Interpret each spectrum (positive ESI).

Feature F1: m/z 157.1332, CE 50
113.1072 98 C6H13N2+ (loss of C2H4O)
70.0651 100 C4H8N+ (loss of C4H9NO)
50.8764 75
42.4737 65
Annotation: Ion C8H17N2O+, likely [M+H]+ of C8H16N2O; structure open. RT 13.2 min.

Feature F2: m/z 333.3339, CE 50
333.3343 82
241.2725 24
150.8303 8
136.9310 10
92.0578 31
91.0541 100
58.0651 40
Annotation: [M]+ of C23H42N; probably Benzyl-dimethyl-tetradecylammonium, CCCCCCCCCCCCCC[N+](C)(C)Cc1ccccc1 or a near isomer. The selected precursor is its M+1 isotope peak. RT 13.2 min.

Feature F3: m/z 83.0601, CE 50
83.0603 37 C4H7N2+ precursor
42.0338 100 C2H4N+ (loss of C2H3N)
Annotation: The ion is C4H7N2+. A better scan would help confirm this. RT 13.2 min.

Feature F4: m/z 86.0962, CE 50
86.0964 100 C5H12N+ precursor
48.0423 25
44.0495 47 C2H6N+ (loss of C3H6)
Annotation: Ion C5H12N+, likely [M+H]+ of C5H11N; structure open. A better scan would help confirm this. RT 13.2 min.
Possible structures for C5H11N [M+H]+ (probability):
  1-propan-2-ylaziridine, CC(C)N1CC1 (0.07)
  2-ethyl-3-methylaziridine, CCC1NC1C (0.04)
  2-ethyl-2-methylaziridine, CCC1(C)CN1 (0.03)
  2-ethyl-1-methylaziridine, CCC1CN1C (0.03)
  other (0.83)

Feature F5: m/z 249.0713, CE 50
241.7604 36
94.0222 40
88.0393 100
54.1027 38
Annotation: Tentative composition C8H13N2O7+. Much of the strong signal is not assigned to this ion. RT 13.2 min.

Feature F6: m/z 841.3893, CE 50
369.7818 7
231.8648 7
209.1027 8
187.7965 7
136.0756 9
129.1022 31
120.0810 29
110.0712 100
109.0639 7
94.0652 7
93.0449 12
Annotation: By mass alone: 136.0756 C8H10NO+, 129.1022 C6H13N2O+, 120.0810 C8H10N+, 110.0712 C5H8N3+, 94.0652 C6H8N+, 93.0449 C5H5N2+. The spectrum may be mixed. RT 13.2 min.

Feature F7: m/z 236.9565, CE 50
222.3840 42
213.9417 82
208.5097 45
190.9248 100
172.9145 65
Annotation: Reads as inorganic or metal-containing ion. A better scan would help confirm this. RT 13.2 min.

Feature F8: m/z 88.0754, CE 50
88.0756 100 C4H10NO+ precursor
70.0650 59 C4H8N+ (loss of H2O)
55.2588 9
48.2196 9
44.4205 9
43.0178 33 C2H3O+ (loss of C2H7N)
41.5499 9
Annotation: Ion C4H10NO+, likely [M+H]+ of C4H9NO; structure open. RT 13.2 min.
Possible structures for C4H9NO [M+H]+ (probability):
  Dimethylacetamide, CC(=O)N(C)C (0.12)
  3-aminobutan-2-one, CC(=O)C(C)N (0.07)
  pyrrolidin-3-ol, OC1CCNC1 (0.04)
  2-(1-Aziridinyl)ethanol, OCCN1CC1 (0.03)
  other (0.74)

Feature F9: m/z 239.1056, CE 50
239.1062 61 C8H19N2O4S+ precursor
148.2621 31
139.9268 28
89.0599 100 C4H9O2+
53.7305 30
Annotation: Ion C8H19N2O4S+, likely [M+H]+ of C8H18N2O4S; structure open. A better scan would help confirm this. The spectrum may be mixed. RT 13.2 min.
Possible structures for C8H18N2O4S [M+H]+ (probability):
  4-(2-Hydroxyethyl)-1-piperazineethanesulfonic acid, O=S(=O)(O)CCN1CCN(CCO)CC1 (0.28)
  other (0.72)

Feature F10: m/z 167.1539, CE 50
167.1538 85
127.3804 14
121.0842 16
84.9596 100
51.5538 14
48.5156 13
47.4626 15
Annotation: Reads as inorganic or metal-containing ion. A better scan would help confirm this. The spectrum may be mixed. RT 13.2 min.

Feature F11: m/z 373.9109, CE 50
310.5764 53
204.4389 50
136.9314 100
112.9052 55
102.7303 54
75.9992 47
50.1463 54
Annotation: Reads as inorganic or metal-containing ion. A better scan would help confirm this. RT 13.2 min.

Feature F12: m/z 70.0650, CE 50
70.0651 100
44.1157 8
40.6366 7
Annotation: Tentative composition C4H8N+. A better scan would help confirm this. RT 13.2 min.

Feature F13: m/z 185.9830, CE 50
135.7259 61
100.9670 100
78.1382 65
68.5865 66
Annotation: Reads as inorganic or metal-containing ion. A better scan would help confirm this. RT 13.2 min.

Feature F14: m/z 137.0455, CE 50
137.0458 100 C5H5N4O+ precursor
110.0349 9 C4H4N3O+ (loss of HCN)
98.6001 8
Annotation: Ion C5H5N4O+, likely [M+H]+ of C5H4N4O; structure open. A better scan would help confirm this. RT 13.2 min.
Possible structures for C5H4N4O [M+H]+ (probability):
  Allopurinol, Oc1ncnc2n[nH]cc12 (0.33)
  3a,6-dihydropyrazolo[4,3-d]pyrimidin-7-one, O=C1NC=NC2C=NN=C12 (0.08)
  1,7a-dihydroimidazo[4,5-b]pyrazin-2-one, O=C1N=C2N=CC=NC2N1 (0.07)
  other (0.52)

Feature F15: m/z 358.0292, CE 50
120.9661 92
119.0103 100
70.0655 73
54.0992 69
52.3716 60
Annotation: Tentative composition C11H14NNaO9P+. A better scan would help confirm this. Much of the strong signal is not assigned to this ion. RT 13.2 min.

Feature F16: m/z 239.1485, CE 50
197.4952 23
164.7044 20
153.5320 22
89.0599 100 C4H9O2+
Annotation: The ion is C10H23O6+. A better scan would help confirm this. RT 13.2 min.
Possible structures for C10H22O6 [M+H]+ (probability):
  pentaethylene glycol, OCCOCCOCCOCCOCCO (0.42)
  other (0.58)

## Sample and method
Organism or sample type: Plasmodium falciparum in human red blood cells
Instrument: Thermo Orbitrap Exploris 240
Strain: PfD7-GFP
Material: red blood cells
Time: 8 h
Health: infected
Treatment: vehicle (DMSO)
Sample: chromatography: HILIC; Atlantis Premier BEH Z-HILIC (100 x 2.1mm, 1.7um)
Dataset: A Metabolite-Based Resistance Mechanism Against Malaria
